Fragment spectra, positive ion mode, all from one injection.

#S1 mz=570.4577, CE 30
81.0707;26(C6H9+) 82.1010;22 89.0597;100(C4H9O2+) 109.1014;30(C8H13+) 133.0856;88(C6H13O3+)
Ion C29H64NO9+, likely [M+NH4]+ of C29H60O9; structure open. Class: Organooxygen compounds. A better scan would help confirm this. Confidence 0.86. The spectrum may be mixed. tR 548 s.
Structure candidates for C29H60O9 [M+NH4]+, most likely first: 0.29 CCCCCCCCCCCCCOCCOCCOCCOCCOCCOCCOCCOCCO; 0.04 CC(C)CCCCCCCCCCOCCOCCOCCOCCOCCOCCOCCOCCO; 0.03 CCCCCCCCCCCCOCC(C)OCCOCCOCCOCCOCCOCCOCCO; 0.64 other

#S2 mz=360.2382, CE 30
59.0604;39 60.0809;44(C3H10N+) 88.1118;100(C5H14N+) 127.8550;36 224.9915;32
Best ion formula, uncertain: C18H34NO6+. A better scan would help confirm this. Confidence 0.88. The spectrum may be mixed. tR 548 s.

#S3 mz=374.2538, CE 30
59.0604;70 74.0963;89(C4H12N+) 78.0630;56 85.1141;52 88.1118;100(C5H14N+) 102.1272;50(C6H16N+) 252.0672;50
Best ion formula, uncertain: C19H36NO6+. A better scan would help confirm this. Confidence 0.85. The spectrum may be mixed. tR 548 s.

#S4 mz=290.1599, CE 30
114.0778;28 167.1067;37(C10H15O2+) 169.0864;100(C9H13O3+) 185.1173;31(C10H17O3+) 214.9180;27
Best ion formula, uncertain: C13H24NO6+. Confidence 0.54. tR 548 s.
Structure candidates for C13H23NO6 [M+H]+, most likely first: 0.18 diethyl 2-[(2S)-4-methyl-1-nitropentan-2-yl]propanedioate, CCOC(=O)C(C(=O)OCC)C(CC(C)C)C[N+](=O)[O-]; 0.82 other

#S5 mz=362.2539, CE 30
83.9527;51 88.1120;95(C5H14N+) 97.0646;67(C6H9O+) 99.0440;100(C5H7O2+) 105.0703;75(C8H9+) 109.0654;55(C7H9O+) 113.0599;78(C6H9O2+) 115.0756;66(C6H11O2+)
Best ion formula, uncertain: C18H36NO6+. A better scan would help confirm this. Confidence 0.88. The spectrum may be mixed. tR 547 s.

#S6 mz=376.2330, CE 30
50.0348;39 88.1119;100(C5H14N+) 97.0649;43(C6H9O+) 103.8621;34
Best ion formula, uncertain: C18H34NO7+. A better scan would help confirm this. Confidence 0.88. tR 547 s.

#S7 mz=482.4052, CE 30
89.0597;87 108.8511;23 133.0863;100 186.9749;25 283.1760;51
Ion C25H56NO7+, likely [M+NH4]+ of C25H52O7; structure open. Class: Organooxygen compounds. A better scan would help confirm this. Confidence 0.87. The spectrum may be mixed. tR 548 s.
Structure candidates for C25H52O7 [M+NH4]+, most likely first: 0.25 CCCCCCCCCCCCCOCCOCCOCCOCCOCCOCCO; 0.05 CCCCCCCCCCCC(C)OCCOCCOCCOCCOCCOCCO (in silico); 0.70 other

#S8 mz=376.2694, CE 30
59.0604;52 88.1120;100(C5H14N+) 99.0443;50(C5H7O2+) 113.0593;47(C6H9O2+)
Best ion formula, uncertain: C19H38NO6+. A better scan would help confirm this. Confidence 0.90. The spectrum may be mixed. tR 547 s.

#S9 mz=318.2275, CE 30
97.0650;100(C6H9O+) 99.0440;82(C5H7O2+) 113.0598;53(C6H9O2+) 115.0755;80(C6H11O2+) 157.0845;48
Best ion formula, uncertain: C16H32NO5+. Confidence 0.62. The spectrum may be mixed. tR 547 s.

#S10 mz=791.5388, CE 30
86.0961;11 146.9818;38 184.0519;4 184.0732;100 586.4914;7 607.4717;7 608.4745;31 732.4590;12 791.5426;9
Best ion formula, uncertain: C43H78NNaO8P+. Class: Glycerophospholipids. The selected precursor is its M+1 isotope peak. Confidence 0.85. tR 546 s.

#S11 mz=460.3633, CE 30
59.0603;49 88.1116;73 102.1277;55 111.0795;33(C7H11O+) 119.0850;97(C9H11+) 135.0797;37(C9H11O+) 159.0658;100(C7H11O4+) 325.3185;39 383.3150;84(C23H43O4+ (C2H7NO2 lost))
Best ion formula, uncertain: C25H50NO6+. Confidence 0.80. The spectrum may be mixed. tR 548 s.

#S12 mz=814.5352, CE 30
85.9705;11 86.0962;15(C5H12N+) 141.0512;10(C5H10NaO3+) 146.9821;16(C2H5NaO4P+) 184.0733;100 242.9008;10 248.0008;9 361.8089;9 518.5464;10 568.3730;10(C29H56NNaO6P+) 631.4741;37 755.4753;15
Best ion formula, uncertain: C45H78NNaO8P+. Class: Glycerophospholipids. Confidence 0.67. The spectrum may be mixed. tR 547 s.

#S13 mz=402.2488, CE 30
59.0605;38 88.1118;100(C5H14N+) 102.1273;39(C6H16N+) 203.8561;32
Best ion formula, uncertain: C20H36NO7+. A better scan would help confirm this. Confidence 0.76. The spectrum may be mixed. tR 549 s.

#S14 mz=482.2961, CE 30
59.0605;57 71.9363;36 80.0031;37 88.1121;63(C5H14N+) 89.0596;100(C4H9O2+) 112.8385;35 133.0855;64(C6H13O3+) 177.1133;54
The ion is C22H44NO10+. A better scan would help confirm this. Confidence 0.95. The spectrum may be mixed. tR 550 s.

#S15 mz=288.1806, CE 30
88.0756;68(C4H10NO+) 90.8865;19 106.0861;100(C4H12NO2+) 129.0520;20 193.8706;21 227.2010;50
The ion is C14H26NO5+. A better scan would help confirm this. Confidence 0.95. The spectrum may be mixed. tR 546 s.
Structure candidates for C14H25NO5 [M+H]+, most likely first: 0.28 O=C(O)CC1(CC(=O)N(CCO)CCO)CCCCC1; 0.72 other

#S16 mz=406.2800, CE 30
88.1119;100(C5H14N+) 97.0646;65(C6H9O+) 99.0446;71(C5H7O2+) 99.0806;86(C6H11O+)
Best ion formula, uncertain: C20H40NO7+. This ion alone may not settle the call. Confidence 0.74. The spectrum may be mixed. tR 546 s.

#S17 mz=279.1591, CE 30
57.0698;4(C4H9+) 149.0232;100(C8H5O3+) 159.8522;2 268.9077;2
Ion C16H23O4+, likely [M+H]+ of C16H22O4; structure open. Class: Benzene and substituted derivatives. Confidence 0.80. tR 547 s.
Structure candidates for C16H22O4 [M+H]+, most likely first: 0.32 Dibutyl phthalate, CCCCOC(=O)c1ccccc1C(=O)OCCCC; 0.16 Diisobutyl phthalate, CC(C)COC(=O)c1ccccc1C(=O)OCC(C)C; 0.03 Octyl hydrogen phthalate, CCCCCCCCOC(=O)c1ccccc1C(=O)O; 0.49 other

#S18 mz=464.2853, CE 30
74.0965;100(C4H12N+) 88.1122;45(C5H14N+) 97.0646;49(C6H9O+) 99.0445;49(C5H7O2+) 102.1276;40(C6H16N+) 111.8652;33 113.1413;31 365.6563;38
Best ion formula, uncertain: C22H42NO9+. This ion alone may not settle the call. Confidence 0.60. tR 548 s.

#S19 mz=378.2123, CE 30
51.9841;39 57.0337;66(C3H5O+) 74.0967;36 97.0650;78(C6H9O+) 99.0439;100(C5H7O2+) 131.0693;36(C6H11O3+)
The ion is C17H32NO8+. A better scan would help confirm this. Confidence 0.96. tR 547 s.

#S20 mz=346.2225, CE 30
88.1121;100(C5H14N+) 123.0810;79(C8H11O+) 149.8946;71 302.0190;69
Best ion formula, uncertain: C17H32NO6+. Confidence 0.54. tR 546 s.

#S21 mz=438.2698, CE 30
89.0597;68(C4H9O2+) 89.1270;48 133.0860;100(C6H13O3+) 239.1488;63(C10H23O6+) 358.2499;40
Best ion formula, uncertain: C20H40NO9+. This spectrum alone may not be enough to confirm it. Confidence 0.76. The spectrum may be mixed. tR 549 s.

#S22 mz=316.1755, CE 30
88.1123;85(C5H14N+) 102.0913;87(C5H12NO+) 111.0443;100(C6H7O2+) 123.0804;77(C8H11O+) 141.1540;67 157.8153;67 168.0465;81
Best ion formula, uncertain: C15H26NO6+. A better scan would help confirm this. Confidence 0.87. The spectrum may be mixed. tR 549 s.

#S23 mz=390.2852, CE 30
57.0699;7(C4H9+) 71.0857;8(C5H11+) 72.0601;4 76.0555;4 88.1118;8(C5H14N+) 149.0230;100(C8H5O3+) 167.0343;13(C8H7O4+)
Best ion formula, uncertain: C20H40NO6+. This ion alone may not settle the call. Confidence 0.78. The spectrum may be mixed. tR 548 s.

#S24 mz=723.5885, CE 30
123.1166;5(C9H15+) 184.1693;32(C11H22NO+) 202.1080;8(C9H16NO4+) 261.9662;2 283.2636;7(C18H35O2+) 302.1964;14(C15H28NO5+) 340.3210;100(C21H42NO2+) 341.3226;4 366.3382;9 422.3941;4 556.1908;2 583.4683;3 623.4993;19(C36H67N2O6+) 624.5000;3 723.5887;99(C42H79N2O7+ precursor)
Best ion formula, uncertain: C42H79N2O7+. Confidence 0.62. tR 548 s.

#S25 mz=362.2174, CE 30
88.1120;47 97.0651;65(C6H9O+) 99.0441;100(C5H7O2+) 113.0592;73(C6H9O2+) 260.7194;60
Best ion formula, uncertain: C17H32NO7+. Confidence 0.54. tR 549 s.

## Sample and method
Sample origin: Caenorhabditis elegans
MS platform: Thermo Orbitrap ID-X Tribrid
Study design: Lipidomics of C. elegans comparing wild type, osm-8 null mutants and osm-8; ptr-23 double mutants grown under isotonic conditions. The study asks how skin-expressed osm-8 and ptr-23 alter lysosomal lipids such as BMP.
Run details: material: whole worms (day 1 adults); genotype: osm-8(dr170) mutant; medium: NGM plates with OP50, 51 mM NaCl; method: positive mode lipidomics, C18; time: day 1 adult
Data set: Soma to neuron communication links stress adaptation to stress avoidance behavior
